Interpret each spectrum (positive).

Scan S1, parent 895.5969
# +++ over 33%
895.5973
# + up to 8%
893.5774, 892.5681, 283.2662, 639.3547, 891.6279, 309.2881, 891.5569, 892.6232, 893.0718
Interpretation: Ion formula probably C44H88NaO16+. This ion alone may not settle the call. RT 7.3 min.

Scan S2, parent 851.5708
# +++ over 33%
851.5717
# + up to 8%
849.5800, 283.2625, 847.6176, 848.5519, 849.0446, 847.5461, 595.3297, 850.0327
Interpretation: Ion formula probably C42H84NaO15+. This ion alone may not settle the call. RT 7.3 min.

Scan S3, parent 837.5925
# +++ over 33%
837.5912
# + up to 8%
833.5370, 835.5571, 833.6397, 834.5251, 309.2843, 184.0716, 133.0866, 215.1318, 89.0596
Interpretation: Low-mass fragments fit 133.0866 C6H13O3+, 89.0596 C4H9O2+. Commonly read as 133.0866 (polyethylene glycol unit), 89.0596 (polyethylene glycol unit), though other structures fit. No formula scored well. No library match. RT 7.3 min.
